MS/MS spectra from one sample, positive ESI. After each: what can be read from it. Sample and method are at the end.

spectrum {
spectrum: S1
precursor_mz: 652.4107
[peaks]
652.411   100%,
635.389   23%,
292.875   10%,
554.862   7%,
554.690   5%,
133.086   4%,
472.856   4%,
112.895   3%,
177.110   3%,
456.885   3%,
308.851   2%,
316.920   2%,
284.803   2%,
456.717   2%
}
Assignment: Best ion formula, uncertain: C28H62NO15+. This spectrum alone may not be enough to confirm it. Retention time: 0.4 min.

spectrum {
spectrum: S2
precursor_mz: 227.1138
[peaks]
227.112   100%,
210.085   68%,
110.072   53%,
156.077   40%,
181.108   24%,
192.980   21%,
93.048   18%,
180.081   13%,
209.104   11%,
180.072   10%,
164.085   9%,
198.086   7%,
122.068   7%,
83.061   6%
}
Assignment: Mass differences fit CH2O2 to 181.108. Low-mass fragments fit 83.061 C4H7N2+. Retention time: 0.4 min.

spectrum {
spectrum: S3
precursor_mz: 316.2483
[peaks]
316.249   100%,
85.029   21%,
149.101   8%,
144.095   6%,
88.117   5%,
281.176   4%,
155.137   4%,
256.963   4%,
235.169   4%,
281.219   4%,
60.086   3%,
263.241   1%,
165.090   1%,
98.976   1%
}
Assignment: Composition C17H34NO4+; not identified further. Retention time: 0.5 min.

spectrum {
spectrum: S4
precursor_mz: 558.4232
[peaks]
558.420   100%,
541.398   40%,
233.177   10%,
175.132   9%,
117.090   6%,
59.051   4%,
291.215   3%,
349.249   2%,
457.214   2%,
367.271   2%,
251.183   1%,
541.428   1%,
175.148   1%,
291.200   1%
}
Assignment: Ranked ion formulas (unconfirmed): C33H56N3O4+ (79% of fragment height). Mass differences fit NH3 to 541.398. Retention time: 0.6 min.

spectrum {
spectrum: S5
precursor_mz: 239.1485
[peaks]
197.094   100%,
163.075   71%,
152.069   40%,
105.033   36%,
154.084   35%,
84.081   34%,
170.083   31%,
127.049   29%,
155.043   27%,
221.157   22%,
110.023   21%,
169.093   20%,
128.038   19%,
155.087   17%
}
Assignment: Low-mass fragments fit 127.049 C5H7N2O2+, 110.023 C5H4NO2+, 84.081 C5H10N+. Commonly read as 84.081 (lysine or pipecolate immonium), though other structures fit. Retention time: 0.9 min.

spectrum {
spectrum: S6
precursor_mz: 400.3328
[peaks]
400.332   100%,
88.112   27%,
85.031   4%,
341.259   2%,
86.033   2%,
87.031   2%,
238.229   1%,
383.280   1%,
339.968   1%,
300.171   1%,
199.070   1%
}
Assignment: Ranked ion formulas (unconfirmed): C25H42N3O+ (46% of fragment height). Low-mass fragments fit 88.112 C5H14N+. Retention time: 1.1 min.

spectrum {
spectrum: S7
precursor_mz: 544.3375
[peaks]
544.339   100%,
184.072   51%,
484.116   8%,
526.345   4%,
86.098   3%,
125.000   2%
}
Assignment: Best ion formula, uncertain: C28H51NO7P+. A better scan would help confirm this. Retention time: 1.2 min.

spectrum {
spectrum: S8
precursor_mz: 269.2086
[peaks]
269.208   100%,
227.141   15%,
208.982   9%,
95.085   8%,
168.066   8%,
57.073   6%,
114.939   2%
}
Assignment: Composition C14H30NaO3+; not identified further. Another ion of the same compound would help confirm this. Retention time: 1.3 min.

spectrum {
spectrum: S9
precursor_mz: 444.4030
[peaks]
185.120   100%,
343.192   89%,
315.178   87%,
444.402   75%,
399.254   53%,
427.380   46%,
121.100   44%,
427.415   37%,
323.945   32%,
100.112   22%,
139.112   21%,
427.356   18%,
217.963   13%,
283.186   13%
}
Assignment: Low-mass fragments fit 139.112 C9H15O+, 121.100 C9H13+, 100.112 C6H14N+. Retention time: 1.8 min.

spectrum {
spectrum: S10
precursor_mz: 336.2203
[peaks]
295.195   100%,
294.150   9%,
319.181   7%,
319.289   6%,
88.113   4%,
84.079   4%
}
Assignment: Ranked ion formulas (unconfirmed): C16H34NO4S+ (58% of fragment height). If right, neutral C16H33NO4S, [M+H]+. Retention time: 2.3 min.

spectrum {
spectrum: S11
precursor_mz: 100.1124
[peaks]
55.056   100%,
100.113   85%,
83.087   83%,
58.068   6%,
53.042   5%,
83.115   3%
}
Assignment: Composition C6H14N+; not identified further. Retention time: 3.2 min.

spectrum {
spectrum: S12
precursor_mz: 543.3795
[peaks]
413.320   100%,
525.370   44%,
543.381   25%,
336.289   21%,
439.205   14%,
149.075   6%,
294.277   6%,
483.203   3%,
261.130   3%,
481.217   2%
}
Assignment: Best ion formula, uncertain: C29H55N2O5S+. Retention time: 3.3 min.
Candidates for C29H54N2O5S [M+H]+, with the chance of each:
- 0.15 CCCCCCCCC=CCCCCCCCC(=O)SCCNC(=O)CCNC(=O)C(O)C(C)(C)CO (in silico)
- 0.85 not listed
Peaks:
- 149.075 C5H13N2OS+
- 294.277 C19H36NO+
- 336.289 C21H38NO2+
- 413.320 C23H45N2O2S+
- 525.370 C29H53N2O4S+ (H2O lost)
- 543.381 C29H55N2O5S+ precursor

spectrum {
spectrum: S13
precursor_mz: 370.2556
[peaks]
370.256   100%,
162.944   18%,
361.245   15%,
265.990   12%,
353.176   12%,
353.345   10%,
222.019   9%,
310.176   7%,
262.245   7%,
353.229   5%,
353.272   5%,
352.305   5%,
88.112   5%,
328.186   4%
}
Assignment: Mass differences fit NH3 to 353.229. Low-mass fragments fit 88.112 C5H14N+. Retention time: 5.3 min.

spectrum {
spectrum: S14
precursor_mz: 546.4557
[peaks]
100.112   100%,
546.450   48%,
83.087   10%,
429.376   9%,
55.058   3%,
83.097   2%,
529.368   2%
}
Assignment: Ranked ion formulas (unconfirmed): C31H64NO4S+ (59% of fragment height). Low-mass fragments fit 100.112 C6H14N+. Retention time: 5.5 min.

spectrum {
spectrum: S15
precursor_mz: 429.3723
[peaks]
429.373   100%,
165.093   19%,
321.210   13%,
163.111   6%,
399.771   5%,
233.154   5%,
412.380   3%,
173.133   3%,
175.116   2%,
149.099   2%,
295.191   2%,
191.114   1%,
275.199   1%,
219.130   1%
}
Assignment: Best ion formula, uncertain: C29H49O2+. Retention time: 6.7 min.

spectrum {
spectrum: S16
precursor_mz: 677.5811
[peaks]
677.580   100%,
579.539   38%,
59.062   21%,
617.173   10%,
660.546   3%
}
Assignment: Best ion formula, uncertain: C41H77N2O5+. Another ion of the same compound would help confirm this. Retention time: 7.8 min.
Peaks:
- 579.539 C40H69NO+•
- 677.580 C41H77N2O5+ precursor

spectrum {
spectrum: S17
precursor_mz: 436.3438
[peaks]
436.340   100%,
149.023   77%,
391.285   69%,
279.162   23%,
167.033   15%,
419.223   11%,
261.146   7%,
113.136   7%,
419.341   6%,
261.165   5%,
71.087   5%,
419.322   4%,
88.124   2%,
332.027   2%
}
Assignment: Best ion formula, uncertain: C26H46NO4+. A better scan would help confirm this. Retention time: 7.9 min.
Peaks:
- 149.023 C8H5O3+
- 167.033 C8H7O4+
- 391.285 C24H39O4+ (C2H7N lost)
- 436.340 C26H46NO4+ precursor

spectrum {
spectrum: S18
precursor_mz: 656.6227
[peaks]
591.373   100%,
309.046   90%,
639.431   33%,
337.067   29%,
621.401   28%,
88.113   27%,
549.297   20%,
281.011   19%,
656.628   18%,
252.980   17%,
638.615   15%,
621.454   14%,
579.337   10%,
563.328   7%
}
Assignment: Best ion formula, uncertain: C40H82NO5+. A better scan would help confirm this. Retention time: 7.9 min.

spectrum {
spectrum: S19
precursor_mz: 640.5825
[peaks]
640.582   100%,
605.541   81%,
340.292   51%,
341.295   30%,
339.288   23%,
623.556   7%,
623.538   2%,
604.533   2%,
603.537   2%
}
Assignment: Best ion formula, uncertain: C39H76NO5+. What was isolated is the M+2 isotope of that ion. Retention time: 8.0 min.

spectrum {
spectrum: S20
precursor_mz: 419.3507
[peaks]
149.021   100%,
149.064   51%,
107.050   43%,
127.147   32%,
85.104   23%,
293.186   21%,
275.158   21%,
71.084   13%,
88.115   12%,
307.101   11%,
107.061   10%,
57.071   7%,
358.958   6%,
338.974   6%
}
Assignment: Best ion formula, uncertain: C27H47O3+. Possibly formed in the source. Retention time: 8.3 min.

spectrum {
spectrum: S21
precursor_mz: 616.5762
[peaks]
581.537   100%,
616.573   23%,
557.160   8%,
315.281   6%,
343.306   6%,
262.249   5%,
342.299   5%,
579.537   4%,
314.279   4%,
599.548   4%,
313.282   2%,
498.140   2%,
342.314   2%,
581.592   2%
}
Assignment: Best ion formula, uncertain: C37H76NO5+. What was isolated is the M+2 isotope of that ion. Retention time: 8.5 min.

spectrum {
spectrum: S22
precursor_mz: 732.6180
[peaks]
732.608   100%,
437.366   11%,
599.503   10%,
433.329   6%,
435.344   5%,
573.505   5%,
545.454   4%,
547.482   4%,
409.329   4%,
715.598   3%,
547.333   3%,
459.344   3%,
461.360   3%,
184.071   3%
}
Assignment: Best ion formula, uncertain: C45H82NO6+. A better scan would help confirm this. Retention time: 8.8 min.
Peaks:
- 409.329 C25H45O4+
- 433.329 C27H45O4+
- 435.344 C27H47O4+
- 459.344 C29H47O4+
- 461.360 C29H49O4+
- 545.454 C35H61O4+
- 573.505 C34H69O6+
- 599.503 C39H67O4+
- 732.608 C45H82NO6+ precursor

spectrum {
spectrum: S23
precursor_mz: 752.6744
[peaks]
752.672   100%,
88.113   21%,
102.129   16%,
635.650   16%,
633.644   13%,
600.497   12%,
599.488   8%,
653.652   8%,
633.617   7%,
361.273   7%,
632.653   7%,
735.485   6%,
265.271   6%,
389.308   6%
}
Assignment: Composition C46H90NO6+; not identified further. A better scan would help confirm this. Retention time: 8.9 min.

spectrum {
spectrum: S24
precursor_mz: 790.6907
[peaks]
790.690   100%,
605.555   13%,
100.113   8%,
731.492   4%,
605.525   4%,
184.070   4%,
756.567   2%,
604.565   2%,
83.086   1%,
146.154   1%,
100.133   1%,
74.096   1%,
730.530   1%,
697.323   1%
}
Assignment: Low-mass fragments fit 146.154 C8H20NO+, 83.086 C6H11+, 74.096 C4H12N+. Retention time: 9.0 min.

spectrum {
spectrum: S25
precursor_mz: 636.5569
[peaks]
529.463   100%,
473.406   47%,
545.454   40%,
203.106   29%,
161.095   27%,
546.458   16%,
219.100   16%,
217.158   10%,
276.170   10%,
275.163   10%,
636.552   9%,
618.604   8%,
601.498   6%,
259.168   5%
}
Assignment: Best ion formula, uncertain: C39H74NO5+. Some main peaks are unassigned, so the spectrum may be mixed. Retention time: 9.0 min.

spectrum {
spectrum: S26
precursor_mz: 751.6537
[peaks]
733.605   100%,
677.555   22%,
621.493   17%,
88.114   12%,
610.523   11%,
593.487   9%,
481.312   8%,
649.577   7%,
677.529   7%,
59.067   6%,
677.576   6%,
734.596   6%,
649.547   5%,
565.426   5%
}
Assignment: Best ion formula, uncertain: C45H87N2O6+. Another ion of the same compound would help confirm this. Retention time: 9.3 min.

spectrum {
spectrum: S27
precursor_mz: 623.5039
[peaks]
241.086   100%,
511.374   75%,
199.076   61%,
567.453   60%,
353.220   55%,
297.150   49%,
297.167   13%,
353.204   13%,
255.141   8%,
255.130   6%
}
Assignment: Composition C41H67O4+; not identified further. Another ion of the same compound would help confirm this. Retention time: 9.7 min.

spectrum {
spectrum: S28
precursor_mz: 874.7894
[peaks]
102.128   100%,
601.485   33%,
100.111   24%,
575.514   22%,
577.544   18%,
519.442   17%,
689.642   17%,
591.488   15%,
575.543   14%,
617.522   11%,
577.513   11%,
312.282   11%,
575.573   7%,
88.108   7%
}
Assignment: Low-mass fragments fit 102.128 C6H16N+, 100.111 C6H14N+. Retention time: 9.7 min.

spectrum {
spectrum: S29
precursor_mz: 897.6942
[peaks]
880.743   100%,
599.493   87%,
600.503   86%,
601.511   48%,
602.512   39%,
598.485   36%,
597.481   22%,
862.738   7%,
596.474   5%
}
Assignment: Composition C57H94NaO6+; not identified further. Another ion of the same compound would help confirm this. Retention time: 9.9 min.

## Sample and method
Sample origin: Homo sapiens
Material: plasma
Data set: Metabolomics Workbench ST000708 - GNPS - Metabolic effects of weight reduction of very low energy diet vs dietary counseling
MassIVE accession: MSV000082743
